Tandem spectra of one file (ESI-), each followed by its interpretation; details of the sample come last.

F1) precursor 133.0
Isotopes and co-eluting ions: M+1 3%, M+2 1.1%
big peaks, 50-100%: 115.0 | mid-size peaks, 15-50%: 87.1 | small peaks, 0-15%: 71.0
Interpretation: The ion is C4H5O5-. This scan alone may not settle the call. tR 8.6 min. CE 35.

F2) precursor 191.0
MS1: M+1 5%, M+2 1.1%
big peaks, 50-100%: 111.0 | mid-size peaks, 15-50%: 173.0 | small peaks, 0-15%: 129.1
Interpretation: The ion is C6H7O7-. This scan alone may not settle the call. tR 8.6 min. CE 35.

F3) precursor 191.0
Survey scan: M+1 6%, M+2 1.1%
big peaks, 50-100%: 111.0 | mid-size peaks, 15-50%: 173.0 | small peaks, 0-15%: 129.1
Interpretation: Tentative composition C6H7O7-. This scan alone may not settle the call. tR 8.7 min. CE 35.

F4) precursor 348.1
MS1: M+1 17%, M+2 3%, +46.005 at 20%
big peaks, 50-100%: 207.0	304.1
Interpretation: Tentatively Ampicillin, CC1(C)SC2C(NC(=O)C(N)c3ccccc3)C(=O)N2C1C(=O)O or a related isomer (C16H19N3O4S, [M-H]-). This scan alone may not settle the call. Estimated probability 0.56. tR 8.7 min. CE 35.
Ranked candidates for C16H19N3O4S [M-H]-: 56% Ampicillin, CC1(C)SC2C(NC(=O)C(N)c3ccccc3)C(=O)N2C1C(=O)O; 6% CC1(C)SC2CN(NC(=O)Cc3ccccc3)C(=O)N2C1C(=O)O; 6% Penicillin T, CC1(C)SC2C(NC(=O)Cc3ccc(N)cc3)C(=O)N2C1C(=O)O; 4% cephradine, CC1=C(C(=O)O)N2C(=O)C(NC(=O)C(N)C3=CCC=CC3)C2SC1; 28% not listed

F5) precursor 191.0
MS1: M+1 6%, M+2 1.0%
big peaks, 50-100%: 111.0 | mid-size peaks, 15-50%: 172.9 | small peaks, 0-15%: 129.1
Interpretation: Tentative composition C6H7O7-. This scan alone may not settle the call. tR 8.7 min. CE 35.

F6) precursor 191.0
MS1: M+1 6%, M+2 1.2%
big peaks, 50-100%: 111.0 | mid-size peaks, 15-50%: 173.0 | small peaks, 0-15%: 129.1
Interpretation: Tentative composition C6H7O7-. tR 8.7 min. CE 35.

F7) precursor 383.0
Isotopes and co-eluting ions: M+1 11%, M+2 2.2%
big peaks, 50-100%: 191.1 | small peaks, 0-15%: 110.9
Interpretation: The ion is C12H15O14-. Another ion of the same compound would help confirm this. tR 8.7 min. CE 35.

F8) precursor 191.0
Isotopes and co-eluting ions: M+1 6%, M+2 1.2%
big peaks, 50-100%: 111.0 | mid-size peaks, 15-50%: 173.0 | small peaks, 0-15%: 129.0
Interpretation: The ion is C6H7O7-. This scan alone may not settle the call. tR 8.8 min. CE 35.

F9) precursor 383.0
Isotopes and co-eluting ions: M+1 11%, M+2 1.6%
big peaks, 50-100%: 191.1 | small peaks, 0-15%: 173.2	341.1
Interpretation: The ion is C12H15O14-. Another ion of the same compound would help confirm this. tR 8.8 min. CE 35.

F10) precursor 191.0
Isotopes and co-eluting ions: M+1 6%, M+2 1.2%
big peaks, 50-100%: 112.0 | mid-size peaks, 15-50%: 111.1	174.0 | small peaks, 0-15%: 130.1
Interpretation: Likely inorganic or metal-containing ion. Estimated probability 0.65. tR 8.8 min. CE 35.

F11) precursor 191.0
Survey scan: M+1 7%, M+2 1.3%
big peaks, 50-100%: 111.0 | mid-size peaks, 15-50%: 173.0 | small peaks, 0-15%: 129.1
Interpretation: The ion is C6H7O7-. This scan alone may not settle the call. tR 8.8 min. CE 35.

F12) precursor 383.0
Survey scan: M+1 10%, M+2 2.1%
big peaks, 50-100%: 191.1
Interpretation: Tentatively Citric acid, O=C(O)CC(O)(CC(=O)O)C(=O)O or a related isomer (C6H8O7, [2M-H]-). Another ion of the same compound would help confirm this. Estimated probability 0.59. tR 8.8 min. CE 35.

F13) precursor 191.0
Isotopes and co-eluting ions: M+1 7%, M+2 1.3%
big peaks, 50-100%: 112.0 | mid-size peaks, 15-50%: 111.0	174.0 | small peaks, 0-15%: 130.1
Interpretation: The ion is C6H7O7-. This scan alone may not settle the call. tR 8.8 min. CE 35.

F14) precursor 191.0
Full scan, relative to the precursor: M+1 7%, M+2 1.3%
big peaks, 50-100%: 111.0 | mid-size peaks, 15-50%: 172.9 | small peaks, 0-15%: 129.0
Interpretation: Tentative composition C6H7O7-. This scan alone may not settle the call. tR 8.8 min. CE 35.

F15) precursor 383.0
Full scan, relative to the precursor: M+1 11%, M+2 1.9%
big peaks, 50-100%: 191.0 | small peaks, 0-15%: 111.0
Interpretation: The ion is C12H15O14-. Another ion of the same compound would help confirm this. tR 8.8 min. CE 35.

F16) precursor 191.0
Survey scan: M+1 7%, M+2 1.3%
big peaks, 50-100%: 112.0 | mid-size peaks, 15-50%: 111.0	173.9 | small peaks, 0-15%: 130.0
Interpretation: The ion is C6H7O7-. This scan alone may not settle the call. tR 8.8 min. CE 35.

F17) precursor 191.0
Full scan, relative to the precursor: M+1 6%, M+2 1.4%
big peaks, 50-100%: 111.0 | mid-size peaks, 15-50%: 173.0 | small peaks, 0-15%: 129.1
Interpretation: The ion is C6H7O7-. This scan alone may not settle the call. tR 8.8 min. CE 35.

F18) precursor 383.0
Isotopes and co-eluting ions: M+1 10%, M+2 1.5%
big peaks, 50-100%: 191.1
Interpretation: The ion is C12H15O14-. Another ion of the same compound would help confirm this. tR 8.8 min. CE 35.

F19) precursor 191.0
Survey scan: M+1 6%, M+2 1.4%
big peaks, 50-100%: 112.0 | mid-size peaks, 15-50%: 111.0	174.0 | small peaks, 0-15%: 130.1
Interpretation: Tentative composition C6H7O7-. This scan alone may not settle the call. Estimated probability 0.88. tR 8.9 min. CE 35.
Ranked candidates for C6H8O7 [M-H]-: 26% Citric acid, O=C(O)CC(O)(CC(=O)O)C(=O)O; 4% Glucaro-1,4-lactone, O=C1OC(C(O)C(=O)O)C(O)C1O; 70% not listed

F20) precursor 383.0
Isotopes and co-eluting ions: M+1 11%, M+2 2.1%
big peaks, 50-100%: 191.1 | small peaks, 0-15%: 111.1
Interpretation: The ion is C12H15O14-. Another ion of the same compound would help confirm this. tR 8.9 min. CE 35.

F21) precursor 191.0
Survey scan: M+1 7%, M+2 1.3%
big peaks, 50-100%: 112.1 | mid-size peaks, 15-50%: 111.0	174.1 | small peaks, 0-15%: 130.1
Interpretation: Tentative composition C6H7O7-. This scan alone may not settle the call. tR 8.9 min. CE 35.

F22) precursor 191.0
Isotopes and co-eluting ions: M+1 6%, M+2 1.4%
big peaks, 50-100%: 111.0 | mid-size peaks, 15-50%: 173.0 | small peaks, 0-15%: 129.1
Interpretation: Tentative composition C6H7O7-. This scan alone may not settle the call. tR 8.9 min. CE 35.

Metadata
Listed for the study as a whole: Jatropha curcas, blank sample
Mass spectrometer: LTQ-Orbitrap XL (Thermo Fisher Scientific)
Sample metadata: dev stage: stage 4; isolate: KDRI2022_SE15_JC0004; tissue: fruit; organism: Jatropha curcas
Project: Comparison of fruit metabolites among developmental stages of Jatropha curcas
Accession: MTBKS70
